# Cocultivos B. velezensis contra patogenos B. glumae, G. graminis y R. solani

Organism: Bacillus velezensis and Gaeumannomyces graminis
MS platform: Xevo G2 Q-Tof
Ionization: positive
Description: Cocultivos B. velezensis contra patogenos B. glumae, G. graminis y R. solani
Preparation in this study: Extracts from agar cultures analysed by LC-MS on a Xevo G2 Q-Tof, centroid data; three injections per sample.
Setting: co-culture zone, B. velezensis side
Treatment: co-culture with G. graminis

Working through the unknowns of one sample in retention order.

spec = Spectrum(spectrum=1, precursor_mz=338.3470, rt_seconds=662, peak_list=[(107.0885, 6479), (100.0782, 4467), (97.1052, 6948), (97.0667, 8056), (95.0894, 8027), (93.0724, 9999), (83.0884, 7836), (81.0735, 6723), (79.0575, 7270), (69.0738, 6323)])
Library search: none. Formula: undetermined.

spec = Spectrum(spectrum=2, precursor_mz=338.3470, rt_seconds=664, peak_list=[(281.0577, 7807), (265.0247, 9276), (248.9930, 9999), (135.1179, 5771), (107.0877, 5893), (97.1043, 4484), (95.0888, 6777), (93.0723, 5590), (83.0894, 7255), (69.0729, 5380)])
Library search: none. Formula: undetermined. By mass alone: 135.1179 C10H15+.

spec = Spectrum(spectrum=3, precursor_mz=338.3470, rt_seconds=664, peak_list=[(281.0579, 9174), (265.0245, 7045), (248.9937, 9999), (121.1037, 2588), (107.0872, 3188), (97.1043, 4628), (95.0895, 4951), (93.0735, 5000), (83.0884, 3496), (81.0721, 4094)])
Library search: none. Formula: undetermined.

spec = Spectrum(spectrum=4, precursor_mz=1036.7000, rt_seconds=682, peak_list=[(685.4566, 4389), (483.3490, 6069), (441.2760, 7275), (370.2632, 8041, "C21H32N5O+"), (352.2523, 9999), (328.1919, 6601), (227.1801, 7851, "C17H23+"), (201.1277, 4323, "C12H15N3+•"), (199.1841, 5004), (86.0995, 4516)])
C53H94N7O13+; most likely C53H93N7O13 as [M+H]+. No structure assigned.
Candidates for C53H93N7O13 [M+H]+, with the chance of each: 0.11 Surfactin C, CC(C)CCCCCCCCCC1CC(O)=NC(CCC(=O)O)C(O)=NC(CC(C)C)C(O)=NC(CC(C)C)C(O)=NC(C(C)C)C(O)=NC(CC(=O)O)C(O)=NC(CC(C)C)C(O)=NC(CC(C)C)C(=O)O1 | 0.11 CCCCCCCCCCCCC1CC(=O)NC(CCC(=O)O)C(=O)NC(CC(C)C)C(=O)NC(CC(C)C)C(=O)NC(C(C)C)C(=O)NC(CC(=O)O)C(=O)NC(CC(C)C)C(=O)NC(CC(C)C)C(=O)O1 | 0.06 CCC(C)CCCCCCCCC1CC(O)=NC(CCC(=O)O)C(O)=NC(CC(C)C)C(O)=NC(CC(C)C)C(O)=NC(C(C)C)C(O)=NC(CC(=O)O)C(O)=NC(CC(C)C)C(O)=NC(CC(C)C)C(=O)O1 | 0.04 CC(C)CCCCCCCCCCC1OC(=O)C(CC(C)C)NC(=O)C(CC(C)C)NC(=O)C(CC(=O)O)NC(=O)C(C(C)C)NC(=O)C(CC(C)C)NC(=O)C(CC(C)C)NC(=O)C(CCC(=O)O)NC1=O | 0.68 other

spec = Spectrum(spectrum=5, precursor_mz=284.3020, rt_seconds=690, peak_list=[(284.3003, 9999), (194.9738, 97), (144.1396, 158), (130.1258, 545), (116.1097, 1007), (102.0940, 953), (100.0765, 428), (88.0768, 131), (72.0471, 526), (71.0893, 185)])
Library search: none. Formula: undetermined.

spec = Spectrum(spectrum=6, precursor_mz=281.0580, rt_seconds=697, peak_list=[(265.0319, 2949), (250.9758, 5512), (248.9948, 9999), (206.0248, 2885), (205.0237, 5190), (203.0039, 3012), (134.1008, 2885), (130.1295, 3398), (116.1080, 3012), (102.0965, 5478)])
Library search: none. Formula: undetermined. Precursor loses C2H5NO2 to 206.0248.

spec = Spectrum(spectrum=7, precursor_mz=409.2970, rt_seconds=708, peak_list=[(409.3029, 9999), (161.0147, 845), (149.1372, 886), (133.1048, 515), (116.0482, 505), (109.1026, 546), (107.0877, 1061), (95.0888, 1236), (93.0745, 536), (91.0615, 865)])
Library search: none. Formula: undetermined. By mass alone: 109.1026 C8H13+.

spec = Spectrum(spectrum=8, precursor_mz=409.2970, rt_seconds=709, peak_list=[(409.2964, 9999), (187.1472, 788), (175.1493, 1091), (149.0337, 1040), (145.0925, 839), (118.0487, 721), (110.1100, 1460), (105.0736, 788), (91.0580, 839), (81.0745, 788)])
Best ion formula, uncertain: C24H41O5+. This scan alone may not settle the call.

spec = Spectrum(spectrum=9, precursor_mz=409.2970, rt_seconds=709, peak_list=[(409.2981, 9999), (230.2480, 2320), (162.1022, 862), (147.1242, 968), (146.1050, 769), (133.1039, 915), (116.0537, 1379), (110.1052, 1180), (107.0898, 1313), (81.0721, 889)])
Best ion formula, uncertain: C24H41O5+. This scan alone may not settle the call.

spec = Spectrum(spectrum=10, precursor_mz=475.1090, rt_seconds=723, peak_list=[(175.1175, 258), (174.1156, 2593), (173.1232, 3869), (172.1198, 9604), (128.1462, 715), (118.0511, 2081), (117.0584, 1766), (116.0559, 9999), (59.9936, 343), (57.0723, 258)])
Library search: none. Formula: undetermined. By mass alone: 172.1198 C6H14N5O+, 118.0511 C4H8NO3+.

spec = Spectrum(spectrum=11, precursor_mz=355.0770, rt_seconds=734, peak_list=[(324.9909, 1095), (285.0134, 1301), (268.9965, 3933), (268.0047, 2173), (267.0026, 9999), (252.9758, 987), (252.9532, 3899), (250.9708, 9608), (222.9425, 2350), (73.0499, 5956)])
Reads as inorganic or metal-containing ion.

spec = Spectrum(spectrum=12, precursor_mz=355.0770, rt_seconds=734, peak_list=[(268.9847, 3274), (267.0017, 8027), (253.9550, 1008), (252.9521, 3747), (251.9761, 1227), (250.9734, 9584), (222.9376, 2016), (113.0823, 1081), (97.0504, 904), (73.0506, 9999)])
Reads as inorganic or metal-containing ion.

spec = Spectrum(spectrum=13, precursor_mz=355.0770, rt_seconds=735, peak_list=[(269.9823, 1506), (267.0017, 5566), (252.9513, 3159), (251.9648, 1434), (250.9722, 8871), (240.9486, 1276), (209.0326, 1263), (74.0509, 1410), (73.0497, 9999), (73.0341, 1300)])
Reads as inorganic or metal-containing ion.

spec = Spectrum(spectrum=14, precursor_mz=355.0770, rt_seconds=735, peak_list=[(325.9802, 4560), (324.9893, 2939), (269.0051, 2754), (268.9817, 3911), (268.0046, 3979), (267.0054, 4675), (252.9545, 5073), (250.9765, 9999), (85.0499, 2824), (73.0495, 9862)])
Reads as inorganic or metal-containing ion. This scan alone may not settle the call.

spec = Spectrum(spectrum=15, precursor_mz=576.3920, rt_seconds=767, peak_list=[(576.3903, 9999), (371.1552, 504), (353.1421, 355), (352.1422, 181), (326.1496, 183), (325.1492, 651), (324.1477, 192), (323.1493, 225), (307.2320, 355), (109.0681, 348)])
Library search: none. Formula: undetermined.

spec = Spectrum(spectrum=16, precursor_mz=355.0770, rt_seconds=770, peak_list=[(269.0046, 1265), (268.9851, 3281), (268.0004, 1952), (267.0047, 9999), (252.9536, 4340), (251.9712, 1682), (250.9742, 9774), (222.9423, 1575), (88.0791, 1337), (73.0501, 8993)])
Reads as inorganic or metal-containing ion.

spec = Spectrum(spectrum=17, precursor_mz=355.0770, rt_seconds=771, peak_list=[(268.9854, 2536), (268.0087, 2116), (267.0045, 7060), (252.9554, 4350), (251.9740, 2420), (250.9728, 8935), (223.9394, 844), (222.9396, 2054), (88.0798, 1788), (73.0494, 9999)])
Reads as inorganic or metal-containing ion.

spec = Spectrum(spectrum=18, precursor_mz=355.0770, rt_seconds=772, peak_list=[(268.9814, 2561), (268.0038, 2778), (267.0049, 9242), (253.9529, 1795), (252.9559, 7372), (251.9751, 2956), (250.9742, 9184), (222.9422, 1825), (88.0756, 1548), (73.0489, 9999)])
Reads as inorganic or metal-containing ion.

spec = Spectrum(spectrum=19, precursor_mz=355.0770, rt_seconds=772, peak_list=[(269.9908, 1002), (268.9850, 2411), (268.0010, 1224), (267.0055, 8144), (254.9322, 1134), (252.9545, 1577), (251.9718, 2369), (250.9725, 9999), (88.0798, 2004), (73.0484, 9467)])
Reads as inorganic or metal-containing ion.

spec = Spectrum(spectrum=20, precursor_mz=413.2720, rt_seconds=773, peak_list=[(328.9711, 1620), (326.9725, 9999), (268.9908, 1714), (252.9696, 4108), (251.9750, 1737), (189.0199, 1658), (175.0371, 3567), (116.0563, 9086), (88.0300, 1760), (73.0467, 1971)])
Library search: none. Formula: undetermined.

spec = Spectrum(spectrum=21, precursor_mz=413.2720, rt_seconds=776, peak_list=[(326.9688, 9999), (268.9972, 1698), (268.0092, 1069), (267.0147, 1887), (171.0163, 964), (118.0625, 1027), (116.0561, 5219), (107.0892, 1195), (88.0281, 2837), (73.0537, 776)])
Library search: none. Formula: undetermined.

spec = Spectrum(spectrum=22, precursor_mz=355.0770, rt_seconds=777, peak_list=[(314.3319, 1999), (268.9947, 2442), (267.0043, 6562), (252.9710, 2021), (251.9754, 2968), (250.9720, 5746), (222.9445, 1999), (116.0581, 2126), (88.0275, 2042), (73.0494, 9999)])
Reads as inorganic or metal-containing ion. This scan alone may not settle the call.

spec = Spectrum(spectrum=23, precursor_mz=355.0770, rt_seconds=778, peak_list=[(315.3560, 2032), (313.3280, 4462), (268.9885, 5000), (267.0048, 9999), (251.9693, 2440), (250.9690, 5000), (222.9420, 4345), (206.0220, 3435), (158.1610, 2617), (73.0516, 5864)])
Reads as inorganic or metal-containing ion. This scan alone may not settle the call.

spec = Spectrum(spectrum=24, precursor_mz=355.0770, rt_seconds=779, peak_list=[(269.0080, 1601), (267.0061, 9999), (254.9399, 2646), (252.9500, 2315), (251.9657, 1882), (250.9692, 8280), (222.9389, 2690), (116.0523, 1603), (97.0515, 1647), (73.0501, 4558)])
Reads as inorganic or metal-containing ion. This scan alone may not settle the call.

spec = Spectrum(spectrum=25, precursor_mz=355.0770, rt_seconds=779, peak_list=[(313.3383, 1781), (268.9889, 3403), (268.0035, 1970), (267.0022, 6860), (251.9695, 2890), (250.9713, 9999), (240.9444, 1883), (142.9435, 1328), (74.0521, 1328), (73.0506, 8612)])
Reads as inorganic or metal-containing ion. This scan alone may not settle the call.

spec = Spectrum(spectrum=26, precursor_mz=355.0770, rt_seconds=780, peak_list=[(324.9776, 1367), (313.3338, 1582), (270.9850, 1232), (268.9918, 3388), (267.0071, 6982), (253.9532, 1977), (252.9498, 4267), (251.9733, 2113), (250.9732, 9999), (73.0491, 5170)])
Reads as inorganic or metal-containing ion. This scan alone may not settle the call.

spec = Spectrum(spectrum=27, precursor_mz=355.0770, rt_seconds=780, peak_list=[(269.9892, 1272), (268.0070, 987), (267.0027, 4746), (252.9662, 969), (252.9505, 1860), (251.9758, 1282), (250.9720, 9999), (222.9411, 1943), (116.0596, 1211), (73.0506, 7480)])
Reads as inorganic or metal-containing ion.

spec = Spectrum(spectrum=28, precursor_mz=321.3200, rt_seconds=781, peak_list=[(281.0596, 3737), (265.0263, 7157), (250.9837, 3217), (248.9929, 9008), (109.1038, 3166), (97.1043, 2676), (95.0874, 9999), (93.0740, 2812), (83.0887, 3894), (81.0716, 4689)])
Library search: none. Formula: undetermined.

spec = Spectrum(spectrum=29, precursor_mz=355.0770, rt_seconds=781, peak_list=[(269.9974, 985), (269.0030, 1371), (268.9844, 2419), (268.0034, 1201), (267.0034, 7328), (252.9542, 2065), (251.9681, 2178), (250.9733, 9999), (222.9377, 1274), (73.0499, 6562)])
Reads as inorganic or metal-containing ion.

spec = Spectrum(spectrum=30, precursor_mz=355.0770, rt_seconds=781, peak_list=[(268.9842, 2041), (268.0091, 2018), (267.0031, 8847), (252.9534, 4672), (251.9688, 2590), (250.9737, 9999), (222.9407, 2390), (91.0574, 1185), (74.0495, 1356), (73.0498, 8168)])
Reads as inorganic or metal-containing ion.

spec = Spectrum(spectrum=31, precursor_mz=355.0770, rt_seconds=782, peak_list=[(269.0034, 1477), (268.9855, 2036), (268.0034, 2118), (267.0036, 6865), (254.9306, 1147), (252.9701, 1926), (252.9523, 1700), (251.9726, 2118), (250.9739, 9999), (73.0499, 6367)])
Reads as inorganic or metal-containing ion.

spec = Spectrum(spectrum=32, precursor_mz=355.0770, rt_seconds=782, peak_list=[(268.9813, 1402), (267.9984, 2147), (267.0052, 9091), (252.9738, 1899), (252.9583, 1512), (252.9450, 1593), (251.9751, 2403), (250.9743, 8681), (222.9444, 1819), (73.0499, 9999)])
Reads as inorganic or metal-containing ion.

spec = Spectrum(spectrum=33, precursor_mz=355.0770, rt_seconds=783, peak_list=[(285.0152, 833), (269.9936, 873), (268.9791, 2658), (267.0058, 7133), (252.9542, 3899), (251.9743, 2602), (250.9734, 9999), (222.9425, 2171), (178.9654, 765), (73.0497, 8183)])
Reads as inorganic or metal-containing ion.

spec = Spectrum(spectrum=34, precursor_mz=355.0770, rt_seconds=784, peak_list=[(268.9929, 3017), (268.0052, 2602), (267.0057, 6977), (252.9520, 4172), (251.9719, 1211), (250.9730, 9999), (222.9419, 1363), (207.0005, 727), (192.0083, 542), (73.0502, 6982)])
Reads as inorganic or metal-containing ion.
